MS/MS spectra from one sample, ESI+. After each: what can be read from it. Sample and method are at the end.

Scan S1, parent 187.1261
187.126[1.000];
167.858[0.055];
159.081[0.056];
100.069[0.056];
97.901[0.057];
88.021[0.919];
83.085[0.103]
Likely formula C9H18N2S ([M+H]+, ion C9H19N2S+). (p = 0.81). It comes off at 655 s.
Candidates for C9H18N2S [M+H]+, with the chance of each: CSCC(N)=NC1CCCCC1 (in silico) 5%; N,4-diethyl-4-methyl-1,3-thiazinan-2-imine, CCN=C1NC(C)(CC)CCS1 3%; 3-butyl-2,3,6,7-tetrahydro-1,4-thiazepin-5-amine, CCCCC1CSCCC(N)=N1 3%; other 89%
Peak assignments: 83.085: C6H11+; 88.021: C3H6NS+ (C6H13N lost); 187.126: C9H19N2S+ precursor

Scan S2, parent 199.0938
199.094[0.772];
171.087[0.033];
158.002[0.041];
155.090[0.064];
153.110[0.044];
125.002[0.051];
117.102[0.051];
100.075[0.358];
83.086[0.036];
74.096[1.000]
Fragments with one fitting formula: 117.102 C5H13N2O+. It comes off at 654 s.

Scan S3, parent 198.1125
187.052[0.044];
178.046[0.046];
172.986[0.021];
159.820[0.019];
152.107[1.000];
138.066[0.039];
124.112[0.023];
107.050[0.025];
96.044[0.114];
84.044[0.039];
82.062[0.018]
Tentatively 2-(furan-2-ylamino)-4-methylpentanoic acid, CC(C)CC(Nc1ccco1)C(=O)O or a related isomer (C10H15NO3, [M+H]+). (p = 0.63). It comes off at 650 s.
Candidates for C10H15NO3 [M+H]+, with the chance of each: 2-(furan-2-ylamino)-4-methylpentanoic acid, CC(C)CC(Nc1ccco1)C(=O)O 63%; other 37%
Peak assignments: 96.044: C5H6NO+; 152.107: C9H14NO+ (CH2O2 lost)

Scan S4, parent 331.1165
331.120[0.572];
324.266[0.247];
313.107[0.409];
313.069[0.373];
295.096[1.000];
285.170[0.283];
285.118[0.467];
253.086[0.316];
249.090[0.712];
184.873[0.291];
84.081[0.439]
Neutral losses: H2O to 313.107, 2 H2O to 295.096. Fragments with one fitting formula: 84.081 C5H10N+. Commonly read as 84.081 (lysine or pipecolate immonium), though other structures fit. It comes off at 655 s.

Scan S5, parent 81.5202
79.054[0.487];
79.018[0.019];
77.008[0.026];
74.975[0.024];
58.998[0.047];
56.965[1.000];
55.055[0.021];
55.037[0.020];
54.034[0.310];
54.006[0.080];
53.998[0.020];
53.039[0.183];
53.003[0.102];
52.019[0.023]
Unknown. It comes off at 658 s.

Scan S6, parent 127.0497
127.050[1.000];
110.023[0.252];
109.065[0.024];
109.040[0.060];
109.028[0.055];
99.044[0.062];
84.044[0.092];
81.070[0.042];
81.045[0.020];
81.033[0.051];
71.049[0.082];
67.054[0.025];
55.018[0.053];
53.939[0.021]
Likely Thymine, Cc1cnc(O)nc1O (C5H6N2O2, [M+H]+). Likely class: Diazines. (p = 0.86). It comes off at 650 s.
Candidates for C5H6N2O2 [M+H]+, with the chance of each: Thymine, Cc1cnc(O)nc1O 86%; other 14%
Peak assignments: 55.018: C3H3O+ (C2H4N2O lost); 71.049: C4H7O+ (CN2O lost); 81.045: C4H5N2+ (CH2O2 lost); 84.044: C4H6NO+ (HNCO lost); 109.040: C5H5N2O+ (H2O lost); 110.023: C5H4NO2+ (NH3 lost); 127.050: C5H7N2O2+ precursor

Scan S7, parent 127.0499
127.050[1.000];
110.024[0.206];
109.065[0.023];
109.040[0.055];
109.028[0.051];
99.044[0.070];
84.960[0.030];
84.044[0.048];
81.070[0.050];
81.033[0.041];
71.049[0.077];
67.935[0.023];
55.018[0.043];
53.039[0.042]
Likely Thymine, Cc1cnc(O)nc1O (C5H6N2O2, [M+H]+). Likely class: Diazines. (p = 0.86). It comes off at 657 s.
Candidates for C5H6N2O2 [M+H]+, with the chance of each: Thymine, Cc1cnc(O)nc1O 86%; other 14%
Peak assignments: 53.039: C4H5+ (CH2N2O2 lost); 55.018: C3H3O+ (C2H4N2O lost); 71.049: C4H7O+ (CN2O lost); 84.044: C4H6NO+ (HNCO lost); 109.040: C5H5N2O+ (H2O lost); 110.024: C5H4NO2+ (NH3 lost); 127.050: C5H7N2O2+ precursor

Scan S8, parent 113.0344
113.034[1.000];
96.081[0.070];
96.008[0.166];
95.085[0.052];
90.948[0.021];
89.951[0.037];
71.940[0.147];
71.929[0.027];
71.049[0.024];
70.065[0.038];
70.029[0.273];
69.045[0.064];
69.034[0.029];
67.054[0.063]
[M+H]+ of C4H4N2O2; best candidate, uncertain: Uracil, O=c1cc[nH]c(=O)[nH]1. (p = 0.63). It comes off at 653 s.
Candidates for C4H4N2O2 [M+H]+, with the chance of each: Uracil, O=c1cc[nH]c(=O)[nH]1 63%; other 37%
Peak assignments: 69.045: C3H5N2+ (CO2 lost); 70.029: C3H4NO+ (HNCO lost); 96.008: C4H2NO2+ (NH3 lost); 113.034: C4H5N2O2+ precursor

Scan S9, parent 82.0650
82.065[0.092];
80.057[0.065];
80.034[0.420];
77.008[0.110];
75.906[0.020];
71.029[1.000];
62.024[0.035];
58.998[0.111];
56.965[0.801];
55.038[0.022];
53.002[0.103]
The ion is C5H8N+. This ion alone may not settle the call. Much of the strong signal is not assigned to this ion. It comes off at 659 s.

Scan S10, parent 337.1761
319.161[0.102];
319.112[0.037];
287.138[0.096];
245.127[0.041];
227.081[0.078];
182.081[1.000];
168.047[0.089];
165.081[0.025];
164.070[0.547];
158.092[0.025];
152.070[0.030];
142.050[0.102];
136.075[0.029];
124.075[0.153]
Fragments with one fitting formula: 142.050 C6H8NO3+, 124.075 C7H10NO+. Ranked ion formulas (unconfirmed): C17H25N2O5+ 0.08. It comes off at 658 s.

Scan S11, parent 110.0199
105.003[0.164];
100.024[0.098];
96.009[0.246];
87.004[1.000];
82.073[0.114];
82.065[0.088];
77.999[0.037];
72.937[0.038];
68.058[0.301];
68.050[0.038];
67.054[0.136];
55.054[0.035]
Reads as magnesium adduct ion (MgC2H4N3O+). This scan alone may not settle the call. (p = 0.90). It comes off at 652 s.

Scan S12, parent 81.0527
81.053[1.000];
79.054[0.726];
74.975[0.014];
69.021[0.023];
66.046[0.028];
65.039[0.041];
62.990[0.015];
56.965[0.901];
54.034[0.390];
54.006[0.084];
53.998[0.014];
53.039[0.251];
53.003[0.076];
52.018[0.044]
No annotation. It comes off at 658 s.

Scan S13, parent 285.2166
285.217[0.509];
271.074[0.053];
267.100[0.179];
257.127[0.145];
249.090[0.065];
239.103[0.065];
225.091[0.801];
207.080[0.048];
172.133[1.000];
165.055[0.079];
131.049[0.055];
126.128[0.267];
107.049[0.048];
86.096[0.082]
Likely formula C15H28N2O3 ([M+H]+, ion C15H29N2O3+). Likely class: Carboxylic acids and derivatives. This scan alone may not settle the call. (p = 0.87). It comes off at 655 s.
Peak assignments: 86.096: C5H12N+; 107.049: C7H7O+; 126.128: C8H16N+; 131.049: C9H7O+; 172.133: C9H18NO2+; 285.217: C15H29N2O3+ precursor

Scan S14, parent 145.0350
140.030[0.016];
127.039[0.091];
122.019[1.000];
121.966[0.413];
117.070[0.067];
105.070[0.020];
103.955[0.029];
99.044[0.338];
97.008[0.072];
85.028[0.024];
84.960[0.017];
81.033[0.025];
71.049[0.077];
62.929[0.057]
Fragments with one fitting formula: 99.044 C5H7O2+, 71.049 C4H7O+. It comes off at 651 s.

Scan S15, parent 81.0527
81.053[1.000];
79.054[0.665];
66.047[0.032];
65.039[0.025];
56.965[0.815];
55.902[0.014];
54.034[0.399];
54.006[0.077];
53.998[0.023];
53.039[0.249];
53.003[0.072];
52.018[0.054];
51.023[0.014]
Not annotated. It comes off at 651 s.

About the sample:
Organism: Homo sapiens
Sample: treatment: omnivore diet; method: LC-MS/MS positive, data-dependent MS2 setting IE2; extract: lyophilized; material: stool
Data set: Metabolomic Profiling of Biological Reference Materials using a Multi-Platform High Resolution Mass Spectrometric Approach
